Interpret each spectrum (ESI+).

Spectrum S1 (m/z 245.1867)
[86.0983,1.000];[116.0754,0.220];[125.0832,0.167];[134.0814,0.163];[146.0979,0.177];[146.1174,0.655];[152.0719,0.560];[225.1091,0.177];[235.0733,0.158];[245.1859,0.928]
Small ions: 134.0814 C5H12NO3+. Retention time: 172 s.

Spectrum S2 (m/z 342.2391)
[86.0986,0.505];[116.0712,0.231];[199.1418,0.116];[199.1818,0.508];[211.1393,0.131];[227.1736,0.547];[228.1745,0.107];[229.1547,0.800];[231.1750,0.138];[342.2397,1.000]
Ion C17H32N3O4+, likely [M+H]+ of C17H31N3O4; structure open. Retention time: 172 s.

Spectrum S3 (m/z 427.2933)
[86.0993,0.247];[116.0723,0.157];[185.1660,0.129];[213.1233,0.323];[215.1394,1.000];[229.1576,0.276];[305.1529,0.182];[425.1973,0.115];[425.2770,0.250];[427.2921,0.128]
Tentative composition C21H39N4O5+. This scan alone may not settle the call. Retention time: 175 s.

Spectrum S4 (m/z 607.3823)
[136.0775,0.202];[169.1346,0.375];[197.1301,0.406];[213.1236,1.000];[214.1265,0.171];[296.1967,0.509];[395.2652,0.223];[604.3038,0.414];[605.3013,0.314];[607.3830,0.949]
Ion C30H51N6O7+, likely [M+H]+ of C30H50N6O7; structure open. Confidence 0.73. Retention time: 176 s.
Possible structures for C30H50N6O7 [M+H]+ (probability): CC(C)C(NC(=O)C1CCCN1)C(=O)NC(C(=O)NC(C(=O)N1CCCC1C(=O)N1CCCC1C(=O)O)C(C)C)C(C)C, p=0.38 | none of these, p=0.62
Peak assignments: 136.0775 C8H10NO+ | 169.1346 C9H17N2O+ | 197.1301 C10H17N2O2+ | 213.1236 C8H15N5O2+• | 395.2652 C15H35N6O6+ | 607.3830 precursor

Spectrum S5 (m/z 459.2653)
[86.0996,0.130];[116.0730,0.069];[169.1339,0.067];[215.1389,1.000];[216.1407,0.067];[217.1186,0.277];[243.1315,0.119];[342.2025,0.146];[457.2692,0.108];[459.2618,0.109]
Tentative composition C21H39N4O5S+. This scan alone may not settle the call. Retention time: 176 s.

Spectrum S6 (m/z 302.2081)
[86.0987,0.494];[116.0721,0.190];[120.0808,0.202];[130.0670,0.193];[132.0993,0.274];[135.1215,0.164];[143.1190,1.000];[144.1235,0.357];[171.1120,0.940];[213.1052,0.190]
The ion is C14H28N3O4+. This scan alone may not settle the call. Retention time: 177 s.

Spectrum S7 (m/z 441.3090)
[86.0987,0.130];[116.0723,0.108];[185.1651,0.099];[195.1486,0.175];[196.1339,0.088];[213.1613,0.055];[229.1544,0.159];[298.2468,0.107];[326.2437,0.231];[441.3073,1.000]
Small ions: 116.0723 C5H10NO2+. Retention time: 178 s.

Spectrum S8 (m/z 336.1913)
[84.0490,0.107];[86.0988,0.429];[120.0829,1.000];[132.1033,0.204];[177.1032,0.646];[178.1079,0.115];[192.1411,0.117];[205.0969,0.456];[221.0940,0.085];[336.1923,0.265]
The ion is C17H26N3O4+. This scan alone may not settle the call. Retention time: 178 s.

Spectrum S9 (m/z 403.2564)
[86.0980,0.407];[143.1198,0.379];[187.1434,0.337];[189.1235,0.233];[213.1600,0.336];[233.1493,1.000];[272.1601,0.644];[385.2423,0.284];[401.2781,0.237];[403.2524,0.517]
Not annotated. Retention time: 178 s.

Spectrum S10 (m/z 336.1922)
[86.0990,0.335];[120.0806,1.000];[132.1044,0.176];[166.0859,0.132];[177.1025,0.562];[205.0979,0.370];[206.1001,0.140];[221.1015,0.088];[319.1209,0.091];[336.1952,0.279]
The ion is C17H26N3O4+. This scan alone may not settle the call. Retention time: 179 s.

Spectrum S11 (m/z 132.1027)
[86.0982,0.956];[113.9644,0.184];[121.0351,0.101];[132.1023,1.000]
The ion is C6H14NO2+. This scan alone may not settle the call. Retention time: 180 s.

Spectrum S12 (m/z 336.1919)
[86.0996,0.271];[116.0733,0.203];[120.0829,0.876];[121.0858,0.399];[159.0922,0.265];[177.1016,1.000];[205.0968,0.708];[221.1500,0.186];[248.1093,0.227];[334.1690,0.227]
Ion C17H26N3O4+, likely [M+H]+ of C17H25N3O4; structure open. Retention time: 180 s.

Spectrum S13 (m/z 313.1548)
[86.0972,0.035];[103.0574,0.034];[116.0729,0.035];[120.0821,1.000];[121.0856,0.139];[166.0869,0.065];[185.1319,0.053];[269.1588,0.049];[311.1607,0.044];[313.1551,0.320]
Ion C18H21N2O3+, likely [M+H]+ of C18H20N2O3; structure open. This scan alone may not settle the call. Confidence 0.86. Retention time: 181 s.
Possible structures for C18H20N2O3 [M+H]+ (probability): Phe-Phe, NC(Cc1ccccc1)C(=O)NC(Cc1ccccc1)C(=O)O, p=0.29 | none of these, p=0.71
Peak assignments: 120.0821 C8H10N+ | 166.0869 C9H12NO2+ | 313.1551 precursor

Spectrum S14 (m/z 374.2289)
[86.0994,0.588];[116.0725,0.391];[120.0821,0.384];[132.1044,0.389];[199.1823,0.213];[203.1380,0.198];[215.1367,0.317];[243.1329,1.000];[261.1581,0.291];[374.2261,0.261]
Tentative composition C17H32N3O6+. Retention time: 181 s.

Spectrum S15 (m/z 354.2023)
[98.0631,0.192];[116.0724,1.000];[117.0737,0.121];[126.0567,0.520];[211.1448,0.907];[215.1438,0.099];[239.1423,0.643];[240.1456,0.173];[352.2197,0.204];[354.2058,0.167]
Tentative composition C17H28N3O5+. This scan alone may not settle the call. Confidence 0.76. Retention time: 182 s.
Peak assignments: 116.0724 C5H10NO2+ | 126.0567 C6H8NO2+ | 211.1448 C11H19N2O2+ | 215.1438 C15H19O+ | 239.1423 C15H17N3+• | 354.2058 precursor

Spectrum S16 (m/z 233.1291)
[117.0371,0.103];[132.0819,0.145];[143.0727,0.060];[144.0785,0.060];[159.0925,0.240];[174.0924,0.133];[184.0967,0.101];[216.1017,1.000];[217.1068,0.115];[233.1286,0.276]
The ion is C13H17N2O2+. This scan alone may not settle the call. Retention time: 183 s.

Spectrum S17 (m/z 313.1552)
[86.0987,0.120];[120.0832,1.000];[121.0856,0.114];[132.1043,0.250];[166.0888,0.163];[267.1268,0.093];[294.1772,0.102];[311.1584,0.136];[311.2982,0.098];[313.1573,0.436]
The ion is C18H21N2O3+. Some main peaks are unassigned, so the spectrum may be mixed. Retention time: 183 s.

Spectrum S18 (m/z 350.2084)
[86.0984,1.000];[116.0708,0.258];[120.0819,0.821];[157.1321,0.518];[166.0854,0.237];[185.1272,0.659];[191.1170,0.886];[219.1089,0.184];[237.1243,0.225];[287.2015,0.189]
Ion C18H28N3O4+, likely [M+H]+ of C18H27N3O4; structure open. Retention time: 183 s.

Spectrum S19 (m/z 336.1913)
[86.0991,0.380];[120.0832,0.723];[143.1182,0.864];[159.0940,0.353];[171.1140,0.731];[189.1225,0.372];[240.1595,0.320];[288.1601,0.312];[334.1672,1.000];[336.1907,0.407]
The ion is C17H26N3O4+. This scan alone may not settle the call. Retention time: 183 s.

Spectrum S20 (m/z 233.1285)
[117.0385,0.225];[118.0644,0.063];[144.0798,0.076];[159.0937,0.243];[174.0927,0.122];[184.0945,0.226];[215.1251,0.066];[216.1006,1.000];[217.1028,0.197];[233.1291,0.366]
The ion is C13H17N2O2+. This scan alone may not settle the call. Retention time: 185 s.

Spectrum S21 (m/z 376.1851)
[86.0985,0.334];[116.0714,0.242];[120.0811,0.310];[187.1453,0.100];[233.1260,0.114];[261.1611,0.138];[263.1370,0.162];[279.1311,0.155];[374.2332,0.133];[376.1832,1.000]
Small ions: 120.0811 C8H10N+, 116.0714 C5H10NO2+. Possible markers: 120.0811 (phenylalanine immonium). Retention time: 185 s.

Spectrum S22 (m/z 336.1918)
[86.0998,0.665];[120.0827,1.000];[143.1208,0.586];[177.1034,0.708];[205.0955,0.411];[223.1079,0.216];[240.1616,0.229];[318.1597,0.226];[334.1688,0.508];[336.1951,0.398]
Tentative composition C17H26N3O4+. Some main peaks are unassigned, so the spectrum may be mixed. Retention time: 185 s.

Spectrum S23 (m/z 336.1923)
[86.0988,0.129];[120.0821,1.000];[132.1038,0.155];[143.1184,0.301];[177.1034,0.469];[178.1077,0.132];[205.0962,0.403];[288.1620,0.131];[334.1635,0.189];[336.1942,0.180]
Ion C17H26N3O4+, likely [M+H]+ of C17H25N3O4; structure open. Confidence 0.84. Retention time: 186 s.
Possible structures for C17H25N3O4 [M+H]+ (probability): Phe-Gly-Leu, CC(C)CC(NC(=O)CNC(=O)C(N)Cc1ccccc1)C(=O)O, p=0.14 | Leu-Gly-Phe, CC(C)CC(N)C(=O)NCC(=O)NC(Cc1ccccc1)C(=O)O, p=0.11 | Gly-Phe-Leu, CC(C)CC(NC(=O)C(Cc1ccccc1)NC(=O)CN)C(=O)O, p=0.08 | Gly-Leu-Phe, CC(C)CC(NC(=O)CN)C(=O)NC(Cc1ccccc1)C(=O)O, p=0.08 | Ile-Gly-Phe, CCC(C)C(N)C(=O)NCC(=O)NC(Cc1ccccc1)C(=O)O, p=0.05 | none of these, p=0.54
Peak assignments: 120.0821 C8H10N+ | 132.1038 C6H14NO2+ | 143.1184 C7H15N2O+ | 177.1034 C10H13N2O+ | 336.1942 precursor

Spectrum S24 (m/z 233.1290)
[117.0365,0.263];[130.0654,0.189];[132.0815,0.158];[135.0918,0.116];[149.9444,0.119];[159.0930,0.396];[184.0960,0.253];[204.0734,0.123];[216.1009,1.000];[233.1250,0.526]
Small ions: 159.0930 C10H11N2+, 135.0918 C8H11N2+, 132.0815 C9H10N+, 130.0654 C9H8N+. Possible markers: 159.0930 (tryptophan immonium), 130.0654 (indole methylene). Retention time: 186 s.

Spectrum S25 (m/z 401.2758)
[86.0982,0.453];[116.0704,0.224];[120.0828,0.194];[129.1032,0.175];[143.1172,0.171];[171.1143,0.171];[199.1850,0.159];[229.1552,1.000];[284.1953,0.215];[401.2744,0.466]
Ion C19H37N4O5+, likely [M+H]+ of C19H36N4O5; structure open. This scan alone may not settle the call. Confidence 0.90. Retention time: 186 s.
Peak assignments: 129.1032 C6H13N2O+ | 171.1143 C8H15N2O2+ | 229.1552 C11H21N2O3+ | 401.2744 precursor

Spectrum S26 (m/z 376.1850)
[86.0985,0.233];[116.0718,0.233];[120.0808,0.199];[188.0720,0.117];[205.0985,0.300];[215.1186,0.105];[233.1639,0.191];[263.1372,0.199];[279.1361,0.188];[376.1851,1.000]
Ion C17H27N3NaO5+, likely [M+Na]+ of C17H27N3O5; structure open. Class: Carboxylic acids and derivatives. Another ion of the same compound would help confirm this. Confidence 0.87. Retention time: 186 s.
Peak assignments: 116.0718 C5H10NO2+ | 120.0808 C8H10N+ | 188.0720 C11H10NO2+ | 205.0985 C11H13N2O2+ | 215.1186 C13H15N2O+ | 233.1639 C12H22N2NaO+ | 263.1372 C12H20N2NaO3+ | 279.1361 C14H19N2O4+ loss of C3H8NNaO | 376.1851 precursor

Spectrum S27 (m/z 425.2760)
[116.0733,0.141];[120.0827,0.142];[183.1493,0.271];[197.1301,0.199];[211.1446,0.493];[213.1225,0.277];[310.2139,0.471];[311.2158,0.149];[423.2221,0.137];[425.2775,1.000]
Tentative composition C21H37N4O5+. This scan alone may not settle the call. Confidence 0.77. Retention time: 187 s.
Peak assignments: 197.1301 C10H17N2O2+ | 211.1446 C11H19N2O2+ | 310.2139 C16H28N3O3+ | 425.2775 precursor

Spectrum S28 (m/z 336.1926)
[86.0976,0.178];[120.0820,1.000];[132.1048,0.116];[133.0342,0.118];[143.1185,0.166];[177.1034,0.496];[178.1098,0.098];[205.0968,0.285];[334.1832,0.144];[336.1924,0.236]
Ion C17H26N3O4+, likely [M+H]+ of C17H25N3O4; structure open. Confidence 0.84. Retention time: 187 s.
Possible structures for C17H25N3O4 [M+H]+ (probability): Phe-Gly-Leu, CC(C)CC(NC(=O)CNC(=O)C(N)Cc1ccccc1)C(=O)O, p=0.14 | Gly-Phe-Leu, CC(C)CC(NC(=O)C(Cc1ccccc1)NC(=O)CN)C(=O)O, p=0.11 | Leu-Gly-Phe, CC(C)CC(N)C(=O)NCC(=O)NC(Cc1ccccc1)C(=O)O, p=0.08 | Gly-Leu-Phe, CC(C)CC(NC(=O)CN)C(=O)NC(Cc1ccccc1)C(=O)O, p=0.05 | Phe-Gly-Ile, CCC(C)C(NC(=O)CNC(=O)C(N)Cc1ccccc1)C(=O)O, p=0.04 | none of these, p=0.58
Peak assignments: 86.0976 C5H12N+ | 120.0820 C8H10N+ | 143.1185 C7H15N2O+ | 177.1034 C10H13N2O+ | 336.1924 precursor

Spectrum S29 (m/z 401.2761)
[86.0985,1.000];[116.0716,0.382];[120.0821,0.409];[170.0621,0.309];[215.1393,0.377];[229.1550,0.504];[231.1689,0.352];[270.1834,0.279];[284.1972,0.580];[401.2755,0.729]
Small ions: 120.0821 C8H10N+, 116.0716 C5H10NO2+. Possible markers: 120.0821 (phenylalanine immonium). Retention time: 187 s.

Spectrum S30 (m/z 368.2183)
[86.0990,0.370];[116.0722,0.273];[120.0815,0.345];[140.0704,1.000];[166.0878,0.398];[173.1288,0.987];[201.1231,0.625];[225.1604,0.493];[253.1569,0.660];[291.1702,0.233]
Tentative composition C18H30N3O5+. This scan alone may not settle the call. Confidence 0.80. Retention time: 188 s.
Peak assignments: 116.0722 C5H10NO2+ | 120.0815 C8H10N+ | 166.0878 C9H12NO2+ | 173.1288 C8H17N2O2+ | 225.1604 C12H21N2O2+ | 253.1569 C13H21N2O3+

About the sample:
Organism: Mus musculus
Mass spectrometer: maXis
Sample: genotype: wild type; treatment: high-fat diet; strain: C57Bl/6; material: feces; time: 6 months; extract: ethanol-water (9:1); antibiotics: none; method: reverse phase C18, ESI positive, maXis Impact HD; health: T1d, NASH driven HCC
Project: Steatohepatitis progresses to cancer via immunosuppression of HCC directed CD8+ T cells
